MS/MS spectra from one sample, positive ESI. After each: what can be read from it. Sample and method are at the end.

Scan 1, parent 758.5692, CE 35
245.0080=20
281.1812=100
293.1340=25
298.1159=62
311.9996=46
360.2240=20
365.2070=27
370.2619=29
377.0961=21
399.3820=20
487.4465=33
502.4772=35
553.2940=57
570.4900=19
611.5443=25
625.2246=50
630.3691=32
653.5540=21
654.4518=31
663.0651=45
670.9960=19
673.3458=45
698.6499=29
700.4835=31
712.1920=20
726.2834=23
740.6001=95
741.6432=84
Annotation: Ion formula probably C42H81NO8P+. This scan alone may not settle the call. Some main peaks are unassigned, so the spectrum may be mixed. Eluted at 86.5 min.

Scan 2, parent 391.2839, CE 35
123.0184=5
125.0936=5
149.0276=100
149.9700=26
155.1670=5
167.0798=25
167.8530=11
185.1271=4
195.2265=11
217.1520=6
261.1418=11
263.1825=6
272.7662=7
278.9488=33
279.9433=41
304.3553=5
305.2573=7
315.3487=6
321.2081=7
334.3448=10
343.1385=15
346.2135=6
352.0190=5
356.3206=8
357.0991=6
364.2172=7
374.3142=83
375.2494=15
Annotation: Ion formula probably C24H39O4+. Some main peaks are unassigned, so the spectrum may be mixed. Eluted at 86.5 min.

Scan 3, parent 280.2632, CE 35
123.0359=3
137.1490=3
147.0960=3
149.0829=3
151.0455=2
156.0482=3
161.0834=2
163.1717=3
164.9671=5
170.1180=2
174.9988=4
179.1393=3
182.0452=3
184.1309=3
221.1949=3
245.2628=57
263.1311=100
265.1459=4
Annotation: Ion formula probably C18H34NO+. This scan alone may not settle the call. Some main peaks are unassigned, so the spectrum may be mixed. Eluted at 86.7 min.

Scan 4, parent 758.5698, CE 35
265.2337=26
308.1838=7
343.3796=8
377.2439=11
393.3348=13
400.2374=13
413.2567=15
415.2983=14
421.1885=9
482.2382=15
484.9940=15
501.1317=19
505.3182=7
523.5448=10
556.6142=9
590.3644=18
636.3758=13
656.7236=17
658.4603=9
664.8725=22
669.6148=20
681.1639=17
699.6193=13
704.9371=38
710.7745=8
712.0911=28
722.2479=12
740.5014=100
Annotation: Ion formula probably C42H81NO8P+. Some main peaks are unassigned, so the spectrum may be mixed. Eluted at 87.1 min.

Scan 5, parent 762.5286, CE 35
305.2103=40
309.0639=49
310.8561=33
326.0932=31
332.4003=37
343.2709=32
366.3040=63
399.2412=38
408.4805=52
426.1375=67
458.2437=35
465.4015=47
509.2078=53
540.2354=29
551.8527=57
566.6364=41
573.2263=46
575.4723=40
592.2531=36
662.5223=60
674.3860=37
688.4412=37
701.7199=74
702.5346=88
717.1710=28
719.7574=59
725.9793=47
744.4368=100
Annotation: Ion formula probably C40H77NO10P+. Some main peaks are unassigned, so the spectrum may be mixed. Eluted at 87.2 min.

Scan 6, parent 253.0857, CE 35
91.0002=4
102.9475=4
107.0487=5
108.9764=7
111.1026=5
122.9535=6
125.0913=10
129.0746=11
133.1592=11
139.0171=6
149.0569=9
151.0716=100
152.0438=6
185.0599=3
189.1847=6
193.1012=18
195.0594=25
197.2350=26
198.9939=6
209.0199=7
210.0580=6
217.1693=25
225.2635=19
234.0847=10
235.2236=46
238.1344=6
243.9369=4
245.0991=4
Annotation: Ion formula probably C16H13O3+. Some main peaks are unassigned, so the spectrum may be mixed. Eluted at 87.3 min.

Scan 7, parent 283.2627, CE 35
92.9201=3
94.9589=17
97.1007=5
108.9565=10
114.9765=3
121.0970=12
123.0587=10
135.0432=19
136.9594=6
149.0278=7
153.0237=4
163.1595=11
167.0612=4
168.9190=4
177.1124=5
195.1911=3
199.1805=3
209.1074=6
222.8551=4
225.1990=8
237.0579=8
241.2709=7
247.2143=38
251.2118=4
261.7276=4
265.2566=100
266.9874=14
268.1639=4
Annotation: Ion formula probably C18H35O2+. Some main peaks are unassigned, so the spectrum may be mixed. Eluted at 87.4 min.

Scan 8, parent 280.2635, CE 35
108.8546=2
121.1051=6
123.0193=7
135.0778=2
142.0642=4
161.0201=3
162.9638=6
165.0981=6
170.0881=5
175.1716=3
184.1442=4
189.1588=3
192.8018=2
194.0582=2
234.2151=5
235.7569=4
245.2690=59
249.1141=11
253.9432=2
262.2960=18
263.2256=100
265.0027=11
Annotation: Ion formula probably C18H34NO+. Eluted at 87.7 min.

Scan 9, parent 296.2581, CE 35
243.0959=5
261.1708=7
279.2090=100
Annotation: Ion formula probably C18H34NO2+. Some main peaks are unassigned, so the spectrum may be mixed. Eluted at 88.0 min.

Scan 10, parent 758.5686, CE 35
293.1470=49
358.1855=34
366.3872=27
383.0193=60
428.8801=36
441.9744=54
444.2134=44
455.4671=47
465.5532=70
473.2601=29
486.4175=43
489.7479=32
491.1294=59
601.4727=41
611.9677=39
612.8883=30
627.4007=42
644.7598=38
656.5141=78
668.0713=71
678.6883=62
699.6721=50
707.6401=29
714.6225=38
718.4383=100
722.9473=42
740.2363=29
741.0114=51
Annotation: Ion formula probably C42H81NO8P+. Some main peaks are unassigned, so the spectrum may be mixed. Eluted at 88.2 min.

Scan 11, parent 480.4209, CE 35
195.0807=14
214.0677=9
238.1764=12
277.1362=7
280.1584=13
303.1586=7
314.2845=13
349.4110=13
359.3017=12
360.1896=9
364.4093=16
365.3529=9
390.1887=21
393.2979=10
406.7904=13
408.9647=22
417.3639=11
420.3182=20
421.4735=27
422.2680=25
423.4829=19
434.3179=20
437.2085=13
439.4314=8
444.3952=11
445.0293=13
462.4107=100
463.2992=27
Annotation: Losses from the precursor: H2O to 462.4107. Ranked ion formulas (unconfirmed): C33H54NO+ (score 0.17, explains 20%). Eluted at 88.6 min.

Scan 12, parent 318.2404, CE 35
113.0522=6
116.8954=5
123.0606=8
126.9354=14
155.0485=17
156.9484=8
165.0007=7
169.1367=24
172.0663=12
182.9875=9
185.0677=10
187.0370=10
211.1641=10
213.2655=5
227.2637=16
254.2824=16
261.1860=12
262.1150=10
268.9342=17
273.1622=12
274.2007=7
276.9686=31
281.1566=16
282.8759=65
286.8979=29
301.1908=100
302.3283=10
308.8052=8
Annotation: Ion formula probably C18H33NNaO2+. Another ion of the same compound would help confirm this. Some main peaks are unassigned, so the spectrum may be mixed. Eluted at 88.7 min.

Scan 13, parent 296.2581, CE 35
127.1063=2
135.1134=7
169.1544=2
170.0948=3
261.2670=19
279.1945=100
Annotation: Ion formula probably C18H34NO2+. This scan alone may not settle the call. Some main peaks are unassigned, so the spectrum may be mixed. Eluted at 88.8 min.

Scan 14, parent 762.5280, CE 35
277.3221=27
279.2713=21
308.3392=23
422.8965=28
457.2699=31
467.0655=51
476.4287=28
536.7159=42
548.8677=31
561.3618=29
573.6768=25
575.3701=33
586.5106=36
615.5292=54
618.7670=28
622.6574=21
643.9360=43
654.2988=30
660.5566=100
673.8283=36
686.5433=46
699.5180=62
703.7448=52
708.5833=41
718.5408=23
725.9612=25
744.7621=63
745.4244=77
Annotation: Ion formula probably C40H77NO10P+. Some main peaks are unassigned, so the spectrum may be mixed. Eluted at 89.0 min.

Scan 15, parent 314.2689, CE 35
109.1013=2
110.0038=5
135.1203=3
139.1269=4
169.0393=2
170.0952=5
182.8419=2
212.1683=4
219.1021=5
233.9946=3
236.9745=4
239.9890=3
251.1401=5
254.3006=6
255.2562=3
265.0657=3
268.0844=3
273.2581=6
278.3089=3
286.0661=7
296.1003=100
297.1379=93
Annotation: Ion formula probably C18H36NO3+. Some main peaks are unassigned, so the spectrum may be mixed. Eluted at 89.2 min.

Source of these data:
MS platform: LTQ-FT (Thermo Fisher Scientific)
This injection: a blank or control run
Dataset: LC-MS analysis of parsley
